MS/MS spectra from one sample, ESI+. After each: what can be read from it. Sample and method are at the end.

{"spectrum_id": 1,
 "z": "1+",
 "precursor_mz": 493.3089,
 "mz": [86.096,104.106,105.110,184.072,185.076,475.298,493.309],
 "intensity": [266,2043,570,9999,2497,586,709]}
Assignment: A weak lead: LPC 16:2, C24H46NO7P, [M+H]+. The selected precursor is its M+1 isotope peak. Confidence 0.68. Eluted at 1.6 min. Collision energy 27.

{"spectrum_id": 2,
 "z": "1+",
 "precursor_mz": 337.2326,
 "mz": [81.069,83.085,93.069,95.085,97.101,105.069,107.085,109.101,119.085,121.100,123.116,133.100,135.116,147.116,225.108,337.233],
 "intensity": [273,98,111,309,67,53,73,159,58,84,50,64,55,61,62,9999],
 "ion": ["C6H9+","C6H11+","C7H9+","C7H11+","C7H13+","C8H9+","C8H11+","C8H13+","C9H11+","C9H13+","C9H15+","C10H13+","C10H15+","C11H15+ (loss of C7H19NaO4)","C10H18NaO4+ (loss of C8H16)","C18H34NaO4+ (precursor)"]}
Assignment: Best ion formula, uncertain: C18H34NaO4+. This ion alone may not settle the call. Confidence 0.75. Eluted at 1.5 min. Collision energy 27.

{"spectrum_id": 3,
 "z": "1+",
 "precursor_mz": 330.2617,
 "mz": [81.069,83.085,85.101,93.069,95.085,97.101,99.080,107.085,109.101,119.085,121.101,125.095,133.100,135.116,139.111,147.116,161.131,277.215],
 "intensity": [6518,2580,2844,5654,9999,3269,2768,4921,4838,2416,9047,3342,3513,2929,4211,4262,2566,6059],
 "ion": ["C6H9+","C6H11+","C6H13+","C7H9+","C7H11+","C7H13+","C6H11O+","C8H11+","C8H13+","C9H11+","C9H13+","C8H13O+","C10H13+ (loss of C8H23NO4)","C10H15+ (loss of C8H21NO4)","C9H15O+ (loss of C9H21NO3)","C11H15+ (loss of C7H21NO4)","C12H17+ (loss of C6H19NO4)","C18H29O2+ (loss of 2 H2O + NH3)"]}
Assignment: Best ion formula, uncertain: C18H36NO4+. This ion alone may not settle the call. Confidence 0.59. Eluted at 1.6 min. Collision energy 27.

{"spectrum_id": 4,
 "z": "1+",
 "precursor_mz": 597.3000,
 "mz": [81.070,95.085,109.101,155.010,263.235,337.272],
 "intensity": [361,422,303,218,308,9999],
 "ion": ["","C7H11+","","","","C21H37O3+"]}
Assignment: Probably LPI 18:2, C27H49O12P, as [M+H]+. Confidence 0.73. Eluted at 1.6 min. Collision energy 27.

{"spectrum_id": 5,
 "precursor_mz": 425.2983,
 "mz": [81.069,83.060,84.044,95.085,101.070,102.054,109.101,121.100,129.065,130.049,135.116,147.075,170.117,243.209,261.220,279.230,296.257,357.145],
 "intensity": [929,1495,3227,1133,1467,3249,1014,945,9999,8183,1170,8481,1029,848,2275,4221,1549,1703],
 "ion": ["C6H9+","C4H7N2+","C4H6NO+","C7H11+","C4H9N2O+","C4H8NO2+","C8H13+","C9H13+","C5H9N2O2+","C5H8NO3+","C10H15+","C5H11N2O3+","C9H16NO2+","C18H27+ (loss of C5H14N2O5)","C18H29O+ (loss of C5H12N2O4)","C18H31O2+ (loss of C5H10N2O3)","C18H34NO2+ (loss of C5H7NO3)",""]}
Assignment: Ion C23H41N2O5+, likely [M+H]+ of C23H40N2O5; structure open. Likely class: Carboxylic acids and derivatives. A better scan would help confirm this. Confidence 0.79. Eluted at 1.6 min. Collision energy 27.

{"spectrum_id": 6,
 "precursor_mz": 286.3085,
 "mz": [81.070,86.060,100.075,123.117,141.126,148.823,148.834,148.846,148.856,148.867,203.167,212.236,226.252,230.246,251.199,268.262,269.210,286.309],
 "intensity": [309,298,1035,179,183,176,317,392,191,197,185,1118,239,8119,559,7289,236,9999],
 "ion": ["","","","","","","","","","","","C14H30N+ (loss of C4H10O)","","C14H32NO+ (loss of C4H8)","","","","C18H40NO+ (precursor)"]}
Assignment: Best ion formula, uncertain: C18H40NO+. Confidence 0.79. Eluted at 1.6 min. Collision energy 27.

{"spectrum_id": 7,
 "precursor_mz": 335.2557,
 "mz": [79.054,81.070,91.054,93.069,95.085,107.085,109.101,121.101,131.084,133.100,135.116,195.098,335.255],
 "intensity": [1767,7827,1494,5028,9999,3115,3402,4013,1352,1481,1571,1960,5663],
 "ion": ["C6H7+","C6H9+","C7H7+","C7H9+","C7H11+","C8H11+","C8H13+","C9H13+","C10H11+","C10H13+","C10H15+","","C21H35O3+ (precursor)"]}
Assignment: A weak lead: MG 18:3, C21H36O4, [M+H-H2O]+. Confidence 0.66. The spectrum may be mixed. Eluted at 1.5 min. Collision energy 27.

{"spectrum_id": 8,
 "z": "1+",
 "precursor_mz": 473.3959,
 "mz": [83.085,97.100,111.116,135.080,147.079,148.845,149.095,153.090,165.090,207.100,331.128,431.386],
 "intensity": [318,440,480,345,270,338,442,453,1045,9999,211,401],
 "ion": ["","C7H13+","C8H15+","","","","C10H13O+","C9H13O2+","C10H13O2+","C12H15O3+","","C29H51O2+ (loss of C2H2O)"]}
Assignment: Tentatively alpha-TOCHOPHERYL ACETATE, CC(=O)Oc1c(C)c(C)c2c(c1C)CCC(C)(CCCC(C)CCCC(C)CCCC(C)C)O2 or a related isomer (C31H52O3, [M+H]+). Likely class: Prenol lipids. Confidence 0.69. Eluted at 1.5 min. Collision energy 27.
Candidates for C31H52O3 [M+H]+, with the chance of each: 69% alpha-TOCHOPHERYL ACETATE, CC(=O)Oc1c(C)c(C)c2c(c1C)CCC(C)(CCCC(C)CCCC(C)CCCC(C)C)O2 | 31% something else

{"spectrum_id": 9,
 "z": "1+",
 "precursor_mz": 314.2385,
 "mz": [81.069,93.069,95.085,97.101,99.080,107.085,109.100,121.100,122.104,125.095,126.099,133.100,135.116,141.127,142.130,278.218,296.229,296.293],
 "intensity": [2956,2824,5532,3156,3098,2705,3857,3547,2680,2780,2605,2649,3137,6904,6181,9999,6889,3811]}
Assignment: Best ion formula, uncertain: C18H33O4+. The selected precursor is its M+1 isotope peak. Eluted at 1.5 min. Collision energy 27.

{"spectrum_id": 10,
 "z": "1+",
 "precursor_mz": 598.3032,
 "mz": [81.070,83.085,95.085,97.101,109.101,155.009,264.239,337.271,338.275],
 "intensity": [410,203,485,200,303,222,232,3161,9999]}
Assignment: A weak lead: LPI 18:2, C27H49O12P, [M+H]+. The selected precursor is its M+1 isotope peak. Confidence 0.67. Eluted at 1.6 min. Collision energy 27.

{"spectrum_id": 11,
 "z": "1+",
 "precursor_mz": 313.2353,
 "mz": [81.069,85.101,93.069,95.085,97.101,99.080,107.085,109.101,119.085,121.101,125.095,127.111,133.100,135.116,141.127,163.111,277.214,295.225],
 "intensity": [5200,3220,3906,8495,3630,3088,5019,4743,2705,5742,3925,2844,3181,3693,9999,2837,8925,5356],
 "ion": ["C6H9+","C6H13+","C7H9+","C7H11+","C7H13+","C6H11O+","C8H11+","C8H13+","C9H11+ (loss of C9H22O4)","C9H13+ (loss of C9H20O4)","C8H13O+ (loss of C10H20O3)","C8H15O+ (loss of C10H18O3)","C10H13+ (loss of C8H20O4)","C10H15+ (loss of C8H18O4)","C9H17O+ (loss of C9H16O3)","C11H15O+ (loss of C7H18O3)","C18H29O2+ (loss of 2 H2O)","C18H31O3+ (loss of H2O)"]}
Assignment: Best ion formula, uncertain: C18H33O4+. This ion alone may not settle the call. Confidence 0.67. Eluted at 1.6 min. Collision energy 27.

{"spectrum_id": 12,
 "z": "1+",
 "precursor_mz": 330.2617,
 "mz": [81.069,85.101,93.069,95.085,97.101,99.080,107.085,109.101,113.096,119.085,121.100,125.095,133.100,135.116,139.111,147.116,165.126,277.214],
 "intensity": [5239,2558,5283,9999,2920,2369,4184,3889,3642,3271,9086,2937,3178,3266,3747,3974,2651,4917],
 "ion": ["C6H9+","C6H13+","C7H9+","C7H11+","C7H13+","C6H11O+","C8H11+","C8H13+","C7H13O+","C9H11+","C9H13+","C8H13O+","C10H13+ (loss of C8H23NO4)","C10H15+ (loss of C8H21NO4)","C9H15O+ (loss of C9H21NO3)","C11H15+ (loss of C7H21NO4)","C11H17O+ (loss of C7H19NO3)","C18H29O2+ (loss of 2 H2O + NH3)"]}
Assignment: Best ion formula, uncertain: C18H36NO4+. This ion alone may not settle the call. Confidence 0.86. Eluted at 1.5 min. Collision energy 27.

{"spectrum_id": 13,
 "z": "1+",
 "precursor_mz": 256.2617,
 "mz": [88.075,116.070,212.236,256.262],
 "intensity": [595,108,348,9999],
 "ion": ["C4H10NO+ (loss of C12H24)","","C14H30N+ (loss of C2H4O)","C16H34NO+ (precursor)"]}
Assignment: Best ion formula, uncertain: C16H34NO+. A better scan would help confirm this. Confidence 0.78. Eluted at 1.5 min. Collision energy 27.
Candidates for C16H33NO [M+H]+, with the chance of each: 9% Palmitamide, CCCCCCCCCCCCCCCC(N)=O | 3% 4-Dodecylmorpholine, CCCCCCCCCCCCN1CCOCC1 | 88% something else

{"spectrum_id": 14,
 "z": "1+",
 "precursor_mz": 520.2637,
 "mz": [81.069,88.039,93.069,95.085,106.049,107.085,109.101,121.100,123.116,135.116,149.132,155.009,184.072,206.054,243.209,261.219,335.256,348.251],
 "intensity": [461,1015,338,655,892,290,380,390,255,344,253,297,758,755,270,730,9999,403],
 "ion": ["C6H9+","C3H6NO2+","","C7H11+","C3H8NO3+","","","","","","","","C5H15NO4P+","","","C18H29O+","C21H35O3+ (loss of C3H8NO6P)","C21H34NO3+ (loss of C3H9O6P)"]}
Assignment: Probably LPS 18:3, C24H42NO9P, as [M+H]+. A better scan would help confirm this. Confidence 0.71. Eluted at 1.5 min. Collision energy 27.

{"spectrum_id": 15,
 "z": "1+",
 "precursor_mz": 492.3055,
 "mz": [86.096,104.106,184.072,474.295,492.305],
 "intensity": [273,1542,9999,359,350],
 "ion": ["","C5H14NO+","C5H15NO4P+","","C24H47NO7P+ (precursor)"]}
Assignment: A weak lead: LPC 16:2, C24H46NO7P, [M+H]+. A better scan would help confirm this. Confidence 0.58. Eluted at 1.6 min. Collision energy 27.

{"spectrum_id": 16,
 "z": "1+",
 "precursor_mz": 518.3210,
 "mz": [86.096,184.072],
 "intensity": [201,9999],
 "ion": ["","C5H15NO4P+"]}
Assignment: A weak lead: LPC 18:3, C26H48NO7P, [M+H]+. This ion alone may not settle the call. Confidence 0.60. Eluted at 1.6 min. Collision energy 27.

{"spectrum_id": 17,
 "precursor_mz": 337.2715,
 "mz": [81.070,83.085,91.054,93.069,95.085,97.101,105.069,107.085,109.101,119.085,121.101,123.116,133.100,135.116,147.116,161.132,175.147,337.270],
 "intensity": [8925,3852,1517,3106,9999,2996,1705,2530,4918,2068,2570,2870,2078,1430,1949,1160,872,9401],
 "ion": ["C6H9+","C6H11+","C7H7+","C7H9+","C7H11+","C7H13+","C8H9+","C8H11+","C8H13+","C9H11+","C9H13+","C9H15+","C10H13+","C10H15+","C11H15+ (loss of C10H22O3)","C12H17+ (loss of C9H20O3)","C13H19+ (loss of C8H18O3)","C21H37O3+ (precursor)"]}
Assignment: A weak lead: MG 18:2, C21H38O4, [M+H-H2O]+. Confidence 0.50. Eluted at 1.6 min. Collision energy 27.

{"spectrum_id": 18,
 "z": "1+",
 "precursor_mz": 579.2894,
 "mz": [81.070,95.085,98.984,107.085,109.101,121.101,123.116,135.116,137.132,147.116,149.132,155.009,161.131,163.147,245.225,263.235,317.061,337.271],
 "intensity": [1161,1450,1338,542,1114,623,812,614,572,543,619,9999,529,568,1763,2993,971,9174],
 "ion": ["C6H9+","C7H11+","H4O4P+","C8H11+","C8H13+","C9H13+","C9H15+","C10H15+","C10H17+","C11H15+","C11H17+","C3H8O5P+","C12H17+","C12H19+","C18H29+","C18H31O+","","C21H37O3+"]}
Assignment: Best ion formula, uncertain: C27H48O11P+. Likely class: Glycerophospholipids. A better scan would help confirm this. Confidence 0.79. Eluted at 1.6 min. Collision energy 27.

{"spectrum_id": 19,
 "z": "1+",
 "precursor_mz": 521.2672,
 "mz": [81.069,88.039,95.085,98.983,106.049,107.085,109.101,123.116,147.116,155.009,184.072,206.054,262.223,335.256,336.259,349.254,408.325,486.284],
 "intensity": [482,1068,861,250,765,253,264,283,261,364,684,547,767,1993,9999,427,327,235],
 "ion": ["C6H9+","","C7H11+","","","","","","","","","","","","","","",""]}
Assignment: Best ion formula, uncertain: C26H43NaO7P+. This ion alone may not settle the call. Confidence 0.89. Eluted at 1.5 min. Collision energy 27.

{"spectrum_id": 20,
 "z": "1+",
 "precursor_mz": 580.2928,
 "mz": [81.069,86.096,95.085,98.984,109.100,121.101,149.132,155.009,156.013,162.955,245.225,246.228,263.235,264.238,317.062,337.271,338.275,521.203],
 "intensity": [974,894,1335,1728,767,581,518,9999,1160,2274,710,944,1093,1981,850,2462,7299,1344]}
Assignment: Best ion formula, uncertain: C27H48O11P+. The selected precursor is its M+1 isotope peak. Confidence 0.71. Eluted at 1.6 min. Collision energy 27.

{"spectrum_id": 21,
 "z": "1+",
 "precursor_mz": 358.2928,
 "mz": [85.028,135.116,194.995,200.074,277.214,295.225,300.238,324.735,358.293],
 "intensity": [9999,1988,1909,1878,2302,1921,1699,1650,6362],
 "ion": ["C4H5O2+","C10H15+","","","C18H29O2+ (loss of C2H11NO2)","C18H31O3+ (loss of C2H9NO)","","","C20H40NO4+ (precursor)"]}
Assignment: Best ion formula, uncertain: C20H40NO4+. A better scan would help confirm this. Confidence 0.74. Eluted at 1.6 min. Collision energy 27.

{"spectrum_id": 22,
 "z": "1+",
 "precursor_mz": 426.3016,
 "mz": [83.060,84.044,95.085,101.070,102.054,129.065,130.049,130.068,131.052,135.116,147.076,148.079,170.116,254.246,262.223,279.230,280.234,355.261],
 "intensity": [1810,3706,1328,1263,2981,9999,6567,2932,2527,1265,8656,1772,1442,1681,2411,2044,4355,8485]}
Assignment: Best ion formula, uncertain: C23H41N2O5+. The selected precursor is its M+1 isotope peak. Confidence 0.62. Eluted at 1.5 min. Collision energy 27.

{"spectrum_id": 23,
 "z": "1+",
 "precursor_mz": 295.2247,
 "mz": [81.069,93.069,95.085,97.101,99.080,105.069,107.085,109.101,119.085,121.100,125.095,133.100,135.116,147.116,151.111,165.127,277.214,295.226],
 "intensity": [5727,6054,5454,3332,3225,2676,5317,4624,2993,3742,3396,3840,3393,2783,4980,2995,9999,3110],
 "ion": ["C6H9+","C7H9+","C7H11+","C7H13+ (loss of C11H18O3)","C6H11O+ (loss of C12H20O2)","C8H9+ (loss of C10H22O3)","C8H11+ (loss of C10H20O3)","C8H13+ (loss of C10H18O3)","C9H11+ (loss of C9H20O3)","C9H13+ (loss of C9H18O3)","C8H13O+ (loss of C10H18O2)","C10H13+ (loss of C8H18O3)","C10H15+ (loss of C8H16O3)","C11H15+ (loss of C7H16O3)","C10H15O+ (loss of C8H16O2)","C11H17O+ (loss of C7H14O2)","C18H29O2+ (loss of H2O)","C18H31O3+ (precursor)"]}
Assignment: Best ion formula, uncertain: C18H31O3+. Confidence 0.80. Eluted at 1.5 min. Collision energy 27.

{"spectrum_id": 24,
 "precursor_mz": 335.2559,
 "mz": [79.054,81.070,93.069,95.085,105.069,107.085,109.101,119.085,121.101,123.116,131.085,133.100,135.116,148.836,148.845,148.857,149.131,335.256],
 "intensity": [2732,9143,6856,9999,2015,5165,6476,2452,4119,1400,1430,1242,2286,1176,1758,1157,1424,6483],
 "ion": ["C6H7+","C6H9+","C7H9+","C7H11+","C8H9+","C8H11+","C8H13+","C9H11+","C9H13+","C9H15+","C10H11+","C10H13+","C10H15+","","","","C11H17+ (loss of C10H18O3)","C21H35O3+ (precursor)"]}
Assignment: A weak lead: MG 18:3, C21H36O4, [M+H-H2O]+. Confidence 0.66. The spectrum may be mixed. Eluted at 1.6 min. Collision energy 27.

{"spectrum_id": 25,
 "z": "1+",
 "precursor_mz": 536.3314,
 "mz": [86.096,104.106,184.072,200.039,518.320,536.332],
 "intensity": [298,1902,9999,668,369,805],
 "ion": ["","C5H14NO+","C5H15NO4P+","","","C26H51NO8P+ (precursor)"]}
Assignment: A weak lead: LPC 18:2;O, C26H50NO8P, [M+H]+. Confidence 0.93. Eluted at 1.5 min. Collision energy 27.

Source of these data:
Species: Helicoverpa armigera
Acquired on: Thermo Fusion Tribrid Orbitrap
Medium: artificial diet
Material: whole larvae
Treatment: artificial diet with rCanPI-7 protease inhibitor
Time: mid response (12-24 h)
Method: positive mode
Sample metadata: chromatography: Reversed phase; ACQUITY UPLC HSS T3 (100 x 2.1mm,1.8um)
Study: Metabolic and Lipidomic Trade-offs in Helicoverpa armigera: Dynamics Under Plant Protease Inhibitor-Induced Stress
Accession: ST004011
